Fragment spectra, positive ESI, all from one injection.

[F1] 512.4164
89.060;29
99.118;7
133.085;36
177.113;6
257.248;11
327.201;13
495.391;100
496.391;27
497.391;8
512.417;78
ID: Tentative composition C26H58NO8+. This scan alone may not settle the call. (p = 0.77). tR 6.6 min.
Possible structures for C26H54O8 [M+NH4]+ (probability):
  Dodecylheptaglycol, CCCCCCCCCCCCOCCOCCOCCOCCOCCOCCOCCO, p=0.28
  other, p=0.72
Annotated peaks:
  89.060 C4H9O2+
  177.113 C8H17O4+
  257.248 C16H33O2+
  327.201 C14H31O8+
  495.391 C26H55O8+ (NH3 lost)
  512.417 C26H58NO8+ (precursor)

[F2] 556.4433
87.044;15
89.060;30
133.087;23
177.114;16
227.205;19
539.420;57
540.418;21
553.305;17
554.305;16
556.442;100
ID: Likely formula C28H58O9 ([M+NH4]+, ion C28H62NO9+). tR 6.6 min.

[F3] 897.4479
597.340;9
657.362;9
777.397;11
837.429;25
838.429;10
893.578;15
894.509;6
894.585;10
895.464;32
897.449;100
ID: Tentative composition C43H70NaO18+. This scan alone may not settle the call. tR 6.6 min.

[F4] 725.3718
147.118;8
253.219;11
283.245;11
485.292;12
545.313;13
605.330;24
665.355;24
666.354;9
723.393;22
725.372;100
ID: Tentative composition C35H58NaO14+. This scan alone may not settle the call. tR 6.6 min.

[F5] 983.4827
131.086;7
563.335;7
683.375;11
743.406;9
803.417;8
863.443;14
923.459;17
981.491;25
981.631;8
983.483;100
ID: Tentative composition C47H76NaO20+. (p = 0.81). tR 6.6 min.
Annotated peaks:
  131.086 C10H11+
  563.335 C33H48NaO6+
  683.375 C37H56NaO10+
  803.417 C41H64NaO14+
  923.459 C45H72NaO18+ (C2H4O2 lost)
  983.483 C47H76NaO20+ (precursor)

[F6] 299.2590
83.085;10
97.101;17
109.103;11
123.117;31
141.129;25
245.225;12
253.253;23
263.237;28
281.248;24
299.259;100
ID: Likely formula C18H34O3 ([M+H]+, ion C18H35O3+). (p = 0.84). tR 6.6 min.
Possible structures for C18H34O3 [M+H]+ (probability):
  10-Oxooctadecanoic acid, CCCCCCCCC(=O)CCCCCCCCC(=O)O, p=0.25
  FA 18:1+1O, CCCCCCCCC1OC1CCCCCCCC(=O)O, p=0.05
  other, p=0.70
Annotated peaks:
  97.101 C7H13+
  123.117 C9H15+
  253.253 C17H33O+ (CH2O2 lost)
  263.237 C18H31O+ (2 H2O lost)
  281.248 C18H33O2+ (H2O lost)
  299.259 C18H35O3+ (precursor)

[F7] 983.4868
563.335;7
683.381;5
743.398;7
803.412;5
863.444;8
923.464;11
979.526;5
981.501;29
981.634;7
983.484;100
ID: Ion formula C47H76NaO20+; adduct and structure open. This scan alone may not settle the call. (p = 0.91). tR 6.6 min.
Annotated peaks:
  563.335 C33H48NaO6+
  743.398 C39H60NaO12+
  803.412 C39H63O17+
  923.464 C45H72NaO18+ (C2H4O2 lost)
  983.484 C47H76NaO20+ (precursor)

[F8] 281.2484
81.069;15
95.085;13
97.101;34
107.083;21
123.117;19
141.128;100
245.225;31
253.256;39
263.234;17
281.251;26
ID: Ion formula C18H33O2+; adduct and structure open. This scan alone may not settle the call. tR 6.6 min.

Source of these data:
Species: Homo sapiens
Instrument: maXis impact HD
Extract: 90% ethanol-water
Material: stool (fecal swab)
Method: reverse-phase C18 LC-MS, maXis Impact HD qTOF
Dataset: American Gut Phase 1 - Metabolomics
